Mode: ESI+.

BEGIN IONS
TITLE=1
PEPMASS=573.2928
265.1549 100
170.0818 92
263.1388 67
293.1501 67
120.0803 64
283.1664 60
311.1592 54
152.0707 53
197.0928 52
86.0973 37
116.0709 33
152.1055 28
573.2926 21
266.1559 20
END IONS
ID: Small ions: 170.0818 C8H12NO3+, 152.0707 C8H10NO2+, 120.0803 C8H10N+, 116.0709 C5H10NO2+. Commonly read as 120.0803 (phenylalanine immonium), though other structures fit. No confident formula. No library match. It comes off at 4.5 min.

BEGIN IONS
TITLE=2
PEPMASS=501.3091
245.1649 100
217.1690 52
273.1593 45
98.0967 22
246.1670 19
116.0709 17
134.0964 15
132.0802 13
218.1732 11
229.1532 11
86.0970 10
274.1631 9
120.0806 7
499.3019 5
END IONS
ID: Small ions: 134.0964 C9H12N+, 132.0802 C9H10N+, 120.0806 C8H10N+, 116.0709 C5H10NO2+, 98.0967 C6H12N+, 86.0970 C5H12N+. No confident formula. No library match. It comes off at 4.5 min.

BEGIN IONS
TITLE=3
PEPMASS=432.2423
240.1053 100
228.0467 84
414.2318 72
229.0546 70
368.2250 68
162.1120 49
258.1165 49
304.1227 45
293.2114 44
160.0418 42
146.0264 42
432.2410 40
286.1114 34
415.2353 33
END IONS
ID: C21H38NO6S+; most likely C21H37NO6S as [M+H]+. No structure assigned. Estimated probability 0.71. It comes off at 4.6 min.
Fragment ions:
146.0264 C5H8NO2S+
160.0418 C6H10NO2S+
162.1120 C7H16NO3+
228.0467 C13H10NOS+
229.0546 C13H11NOS+•
240.1053 C12H18NO2S+
258.1165 C12H20NO3S+
286.1114 C13H20NO4S+
293.2114 C18H29O3+
304.1227 C13H22NO5S+
368.2250 C20H34NO3S+
414.2318 C21H36NO5S+
432.2410 C21H38NO6S+ precursor

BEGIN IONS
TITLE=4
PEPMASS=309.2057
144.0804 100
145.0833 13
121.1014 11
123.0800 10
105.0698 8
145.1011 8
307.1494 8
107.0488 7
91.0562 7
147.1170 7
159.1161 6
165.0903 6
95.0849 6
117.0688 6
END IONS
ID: Ion formula C18H29O4+; adduct and structure open. This scan alone may not settle the call. Much of the strong signal is not assigned to this ion. It comes off at 4.6 min.

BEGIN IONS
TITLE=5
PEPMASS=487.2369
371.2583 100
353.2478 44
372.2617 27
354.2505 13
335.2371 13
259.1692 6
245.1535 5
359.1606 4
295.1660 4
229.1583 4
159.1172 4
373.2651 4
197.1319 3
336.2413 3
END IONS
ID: Best ion formula, uncertain: C24H39O8S+. This scan alone may not settle the call. It comes off at 4.6 min.

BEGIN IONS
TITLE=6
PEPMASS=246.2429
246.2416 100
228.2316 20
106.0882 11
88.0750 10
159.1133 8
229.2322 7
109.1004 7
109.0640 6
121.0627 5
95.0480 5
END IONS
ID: Ion formula C14H32NO2+; adduct and structure open. This scan alone may not settle the call. It comes off at 4.7 min.

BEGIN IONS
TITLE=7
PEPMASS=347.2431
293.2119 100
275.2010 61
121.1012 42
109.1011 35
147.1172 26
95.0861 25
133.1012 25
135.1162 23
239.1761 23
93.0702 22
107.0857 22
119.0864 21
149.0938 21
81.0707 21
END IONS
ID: C18H35O6+; most likely C18H34O6 as [M+H]+. No structure assigned. Estimated probability 0.97. It comes off at 4.7 min.
Chance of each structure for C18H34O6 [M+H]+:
Phloionic acid, O=C(O)CCCCCCCC(O)C(O)CCCCCCCC(=O)O, p=30%
not listed, p=70%
Fragment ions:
81.0707 C6H9+
93.0702 C7H9+
95.0861 C7H11+
107.0857 C8H11+
109.1011 C8H13+
121.1012 C9H13+
133.1012 C10H13+
135.1162 C10H15+
147.1172 C11H15+
275.2010 C18H27O2+
293.2119 C18H29O3+

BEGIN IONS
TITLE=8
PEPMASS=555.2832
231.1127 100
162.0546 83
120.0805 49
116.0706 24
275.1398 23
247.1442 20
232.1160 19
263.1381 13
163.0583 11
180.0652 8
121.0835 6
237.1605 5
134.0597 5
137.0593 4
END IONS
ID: Best ion formula, uncertain: C29H39N4O7+. Estimated probability 0.87. It comes off at 4.8 min.
Fragment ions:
116.0706 C5H10NO2+
120.0805 C8H10N+
134.0597 C8H8NO+
137.0593 C8H9O2+
162.0546 C9H8NO2+
180.0652 C9H10NO3+
231.1127 C13H15N2O2+
237.1605 C13H21N2O2+
247.1442 C14H19N2O2+
263.1381 C14H19N2O3+
275.1398 C15H19N2O3+

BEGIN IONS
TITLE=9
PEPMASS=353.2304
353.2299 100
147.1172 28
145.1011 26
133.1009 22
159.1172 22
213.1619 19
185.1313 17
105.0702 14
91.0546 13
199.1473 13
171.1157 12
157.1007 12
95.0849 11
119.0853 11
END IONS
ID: Best ion formula, uncertain: C20H33O5+. This scan alone may not settle the call. Estimated probability 0.90. It comes off at 4.8 min.
Fragment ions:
91.0546 C7H7+
95.0849 C7H11+
105.0702 C8H9+
119.0853 C9H11+
133.1009 C10H13+
145.1011 C11H13+
147.1172 C11H15+
157.1007 C12H13+
159.1172 C12H15+
171.1157 C13H15+
185.1313 C14H17+
353.2299 C20H33O5+ precursor

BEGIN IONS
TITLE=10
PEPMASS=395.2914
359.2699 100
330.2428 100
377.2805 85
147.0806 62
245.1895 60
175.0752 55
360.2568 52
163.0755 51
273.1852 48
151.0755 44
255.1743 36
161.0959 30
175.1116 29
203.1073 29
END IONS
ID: C22H39N2O4+; most likely C22H38N2O4 as [M+H]+. No structure assigned. This scan alone may not settle the call. Estimated probability 0.73. It comes off at 4.9 min.
Fragment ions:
147.0806 C10H11O+
151.0755 C9H11O2+
161.0959 C11H13O+
163.0755 C10H11O2+
175.0752 C11H11O2+
175.1116 C12H15O+
203.1073 C13H15O2+
245.1895 C17H25O+
330.2428 C21H32NO2+
359.2699 C22H35N2O2+
377.2805 C22H37N2O3+

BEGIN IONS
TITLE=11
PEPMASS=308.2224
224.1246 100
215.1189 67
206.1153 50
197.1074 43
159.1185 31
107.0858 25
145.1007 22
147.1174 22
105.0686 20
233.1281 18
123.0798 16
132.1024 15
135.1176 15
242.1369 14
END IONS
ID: Best ion formula, uncertain: C18H30NO3+. Much of the strong signal is not assigned to this ion. It comes off at 4.9 min.

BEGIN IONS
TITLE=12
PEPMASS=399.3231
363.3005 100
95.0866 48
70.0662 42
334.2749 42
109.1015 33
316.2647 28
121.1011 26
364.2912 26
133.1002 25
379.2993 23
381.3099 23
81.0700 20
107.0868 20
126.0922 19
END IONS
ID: C22H43N2O4+; most likely C22H42N2O4 as [M+H]+. No structure assigned. This scan alone may not settle the call. Estimated probability 0.72. It comes off at 4.9 min.
Fragment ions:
81.0700 C6H9+
109.1015 C8H13+
121.1011 C9H13+
126.0922 C7H12NO+
133.1002 C10H13+
316.2647 C21H34NO+
334.2749 C21H36NO2+
363.3005 C22H39N2O2+
381.3099 C22H41N2O3+

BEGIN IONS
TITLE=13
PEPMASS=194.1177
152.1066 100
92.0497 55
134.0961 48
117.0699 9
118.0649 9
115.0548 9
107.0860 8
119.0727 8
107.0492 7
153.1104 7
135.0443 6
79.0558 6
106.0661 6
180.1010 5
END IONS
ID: [M+H]+ of C11H15NO2, probably fusaric acid methyl ester, CCCCc1ccc(C(=O)OC)nc1. Estimated probability 0.77. It comes off at 5.0 min.
Chance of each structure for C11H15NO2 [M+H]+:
fusaric acid methyl ester, CCCCc1ccc(C(=O)OC)nc1, p=77%
not listed, p=23%
Fragment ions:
92.0497 C6H6N+
107.0492 C7H7O+
107.0860 C8H11+
115.0548 C9H7+
117.0699 C9H9+
118.0649 C8H8N+
134.0961 C9H12N+ (piece *c1ccc(CCCC)cn1)
135.0443 C8H7O2+
152.1066 C9H14NO+
180.1010 C10H14NO2+

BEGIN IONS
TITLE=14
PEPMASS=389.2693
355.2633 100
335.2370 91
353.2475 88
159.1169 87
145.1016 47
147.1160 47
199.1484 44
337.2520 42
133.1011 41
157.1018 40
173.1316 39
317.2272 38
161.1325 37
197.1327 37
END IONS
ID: Ion formula C24H37O4+; adduct and structure open. Estimated probability 1.00. It comes off at 5.0 min.
Fragment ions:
133.1011 C10H13+
145.1016 C11H13+
147.1160 C11H15+
157.1018 C12H13+
159.1169 C12H15+
161.1325 C12H17+
173.1316 C13H17+
197.1327 C15H17+
199.1484 C15H19+
317.2272 C24H29+
335.2370 C24H31O+
353.2475 C24H33O2+

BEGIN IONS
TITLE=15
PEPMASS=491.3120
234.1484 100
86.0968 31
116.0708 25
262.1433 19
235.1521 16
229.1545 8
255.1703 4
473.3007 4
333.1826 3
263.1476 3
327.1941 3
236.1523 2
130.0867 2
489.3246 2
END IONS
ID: Best ion formula, uncertain: C27H43N2O6+. Estimated probability 0.69. It comes off at 5.0 min.
Fragment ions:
86.0968 C5H12N+
116.0708 C5H10NO2+
229.1545 C11H21N2O3+
234.1484 C14H20NO2+
255.1703 C13H23N2O3+
262.1433 C15H20NO3+

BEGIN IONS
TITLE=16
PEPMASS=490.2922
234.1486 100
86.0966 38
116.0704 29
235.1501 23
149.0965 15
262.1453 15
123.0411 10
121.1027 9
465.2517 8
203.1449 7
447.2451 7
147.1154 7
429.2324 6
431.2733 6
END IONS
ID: Small ions: 149.0965 C10H13O+, 116.0704 C5H10NO2+, 86.0966 C5H12N+. Commonly read as 86.0966 (leucine or isoleucine immonium), though other structures fit. No confident formula. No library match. It comes off at 5.1 min.

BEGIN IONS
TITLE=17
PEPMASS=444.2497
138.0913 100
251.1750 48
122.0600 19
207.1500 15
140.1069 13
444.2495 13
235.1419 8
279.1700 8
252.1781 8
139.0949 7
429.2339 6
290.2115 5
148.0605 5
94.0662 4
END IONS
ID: Small ions: 140.1069 C8H14NO+, 138.0913 C8H12NO+. No confident formula. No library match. It comes off at 5.1 min.

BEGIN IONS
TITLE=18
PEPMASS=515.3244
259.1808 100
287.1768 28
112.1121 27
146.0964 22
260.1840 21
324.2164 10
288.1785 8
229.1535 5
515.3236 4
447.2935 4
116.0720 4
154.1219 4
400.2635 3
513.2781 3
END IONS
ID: C28H43N4O5+; most likely C28H42N4O5 as [M+H]+. No structure assigned. Likely class: Carboxylic acids and derivatives. Estimated probability 0.83. It comes off at 5.1 min.
Fragment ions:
112.1121 C7H14N+
146.0964 C10H12N+
229.1535 C11H21N2O3+
259.1808 C16H23N2O+
287.1768 C17H23N2O2+
324.2164 C18H30NO4+
447.2935 C24H39N4O4+
515.3236 C28H43N4O5+ precursor

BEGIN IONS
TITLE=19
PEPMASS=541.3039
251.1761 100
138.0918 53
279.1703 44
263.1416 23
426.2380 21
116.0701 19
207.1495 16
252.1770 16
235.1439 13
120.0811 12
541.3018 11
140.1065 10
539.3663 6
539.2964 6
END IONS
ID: C29H41N4O6+; most likely C29H40N4O6 as [M+H]+. No structure assigned. Estimated probability 0.71. It comes off at 5.1 min.
Fragment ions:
116.0701 C5H10NO2+
120.0811 C8H10N+
138.0918 C8H12NO+
140.1065 C8H14NO+
207.1495 C12H19N2O+
235.1439 C13H19N2O2+
251.1761 C14H23N2O2+
279.1703 C15H23N2O3+
426.2380 C24H32N3O4+

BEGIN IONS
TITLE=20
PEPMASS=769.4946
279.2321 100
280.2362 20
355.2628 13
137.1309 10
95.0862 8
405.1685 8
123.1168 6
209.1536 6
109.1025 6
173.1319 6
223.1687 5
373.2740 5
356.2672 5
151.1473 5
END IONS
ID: Small ions: 173.1319 C13H17+, 123.1168 C9H15+, 95.0862 C7H11+. No confident formula. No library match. It comes off at 5.2 min.

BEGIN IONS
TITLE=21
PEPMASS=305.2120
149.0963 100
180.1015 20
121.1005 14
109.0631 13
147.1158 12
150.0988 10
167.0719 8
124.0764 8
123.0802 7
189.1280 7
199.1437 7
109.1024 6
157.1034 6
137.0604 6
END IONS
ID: C19H29O3+; most likely C19H28O3 as [M+H]+. No structure assigned. Estimated probability 0.89. It comes off at 5.2 min.
Chance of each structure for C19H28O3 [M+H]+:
Cc1cc(C)c2c(c1C)OC(C)(CCCC(C)C(=O)O)CC2 (in silico), p=15%
not listed, p=85%
Fragment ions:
121.1005 C9H13+
123.0802 C8H11O+
137.0604 C8H9O2+
147.1158 C11H15+
149.0963 C10H13O+
189.1280 C13H17O+

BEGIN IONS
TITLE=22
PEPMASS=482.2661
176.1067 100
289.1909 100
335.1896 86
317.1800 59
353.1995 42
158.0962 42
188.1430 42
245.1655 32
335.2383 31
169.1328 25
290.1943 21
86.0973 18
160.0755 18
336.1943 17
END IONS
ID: Small ions: 158.0962 C11H12N+, 86.0973 C5H12N+. Commonly read as 86.0973 (leucine or isoleucine immonium), though other structures fit. Formula candidates: C27H36N3O5+ (83% of fragment height). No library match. It comes off at 5.2 min.

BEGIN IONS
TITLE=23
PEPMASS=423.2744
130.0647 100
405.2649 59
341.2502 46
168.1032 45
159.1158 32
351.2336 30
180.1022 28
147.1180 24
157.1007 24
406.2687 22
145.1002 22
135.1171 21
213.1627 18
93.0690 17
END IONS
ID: Best ion formula, uncertain: C24H39O6+. This scan alone may not settle the call. It comes off at 5.2 min.

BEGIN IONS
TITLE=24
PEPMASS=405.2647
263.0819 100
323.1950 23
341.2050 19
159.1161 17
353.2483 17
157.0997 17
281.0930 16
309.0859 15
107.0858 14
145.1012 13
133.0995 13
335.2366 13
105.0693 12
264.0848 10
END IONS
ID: Ion formula C24H37O5+; adduct and structure open. This scan alone may not settle the call. Much of the strong signal is not assigned to this ion. It comes off at 5.2 min.

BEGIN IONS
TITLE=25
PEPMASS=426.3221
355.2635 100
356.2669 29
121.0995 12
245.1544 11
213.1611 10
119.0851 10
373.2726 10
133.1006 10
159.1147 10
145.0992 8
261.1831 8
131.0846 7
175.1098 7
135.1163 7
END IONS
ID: [M+NH4]+ of C24H40O5; probably cholic acid, CC(CCC(=O)O)C1CCC2C3C(O)CC4CC(O)CCC4(C)C3CC(O)C12C or a near isomer. Likely class: Steroids and steroid derivatives. This scan alone may not settle the call. Estimated probability 0.85. It comes off at 5.4 min.
Chance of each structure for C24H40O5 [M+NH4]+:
cholic acid, CC(CCC(=O)O)C1CCC2C3C(O)CC4CC(O)CCC4(C)C3CC(O)C12C, p=18%
Muricholic acid, CC(CCC(=O)O)C1CCC2C3C(O)C(O)C4CC(O)CCC4(C)C3CCC12C, p=8%
CC(CCC(=O)O)C1CC(O)C2C3CCC4CC(O)CCC4(C)C3C(O)CC12C, p=8%
CC(CCC(=O)O)C1CCC2C3C(O)CC4CC(O)CCC4(C)C3C(O)CC12C, p=7%
1,3,12-Trihydroxycholan-24-oic acid, CC(CCC(=O)O)C1CCC2C3CCC4CC(O)CC(O)C4(C)C3CC(O)C12C, p=6%
not listed, p=53%
Fragment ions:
119.0851 C9H11+
131.0846 C10H11+
133.1006 C10H13+
135.1163 C10H15+
355.2635 C24H35O2+
373.2726 C24H37O3+

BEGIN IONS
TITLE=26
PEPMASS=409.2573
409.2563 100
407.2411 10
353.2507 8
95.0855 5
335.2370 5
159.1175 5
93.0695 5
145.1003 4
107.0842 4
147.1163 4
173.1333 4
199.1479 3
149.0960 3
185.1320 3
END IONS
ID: Best ion formula, uncertain: C23H37O6+. This scan alone may not settle the call. Estimated probability 0.64. It comes off at 5.4 min.
Fragment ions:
93.0695 C7H9+
95.0855 C7H11+
145.1003 C11H13+
147.1163 C11H15+
149.0960 C10H13O+
159.1175 C12H15+
173.1333 C13H17+
185.1320 C14H17+
199.1479 C15H19+
409.2563 C23H37O6+ precursor

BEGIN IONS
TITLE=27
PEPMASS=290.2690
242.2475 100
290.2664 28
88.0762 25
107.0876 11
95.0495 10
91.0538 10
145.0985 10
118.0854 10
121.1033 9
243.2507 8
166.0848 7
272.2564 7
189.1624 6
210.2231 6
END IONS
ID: Best ion formula, uncertain: C16H36NO3+. This scan alone may not settle the call. Estimated probability 0.69. It comes off at 5.4 min.
Fragment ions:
88.0762 C4H10NO+
91.0538 C7H7+
95.0495 C6H7O+
118.0854 C5H12NO2+
242.2475 C15H32NO+
290.2664 C16H36NO3+ precursor

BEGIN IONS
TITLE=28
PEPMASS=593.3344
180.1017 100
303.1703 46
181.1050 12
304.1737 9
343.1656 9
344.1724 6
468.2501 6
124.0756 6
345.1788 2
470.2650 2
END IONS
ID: [M+H]+ of C33H44N4O6; best candidate, uncertain: Urobilinogen, CCC1=C(C)C(Cc2[nH]c(Cc3[nH]c(CC4NC(=O)C(C)=C4CC)c(C)c3CCC(=O)O)c(CCC(=O)O)c2C)NC1=O. Estimated probability 0.65. It comes off at 5.4 min.
Chance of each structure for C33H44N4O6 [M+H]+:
Urobilinogen, CCC1=C(C)C(Cc2[nH]c(Cc3[nH]c(CC4NC(=O)C(C)=C4CC)c(C)c3CCC(=O)O)c(CCC(=O)O)c2C)NC1=O, p=65%
CCC1=C(C)C(Cc2[nH]c(Cc3[nH]c(CC4NC(=O)C(CC)=C4C)c(C)c3CCC(=O)O)c(CCC(=O)O)c2C)NC1=O, p=6%
not listed, p=29%
Fragment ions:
124.0756 C7H10NO+
180.1017 C10H14NO2+
303.1703 C17H23N2O3+
343.1656 C19H23N2O4+
468.2501 C26H34N3O5+

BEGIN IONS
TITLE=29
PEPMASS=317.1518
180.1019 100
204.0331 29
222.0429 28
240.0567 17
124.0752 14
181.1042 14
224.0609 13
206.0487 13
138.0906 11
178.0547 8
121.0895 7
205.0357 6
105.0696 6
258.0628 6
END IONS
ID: Small ions: 105.0696 C8H9+. No confident formula. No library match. It comes off at 5.4 min.

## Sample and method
Sample origin: Mus musculus
Instrument: maXis
Preparation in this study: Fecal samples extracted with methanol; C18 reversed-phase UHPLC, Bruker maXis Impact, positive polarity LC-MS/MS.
Run details: extract: methanol; material: feces; method: C18 RP-UHPLC, positive mode, maXis Impact
Project: SEED Mouse Fecal
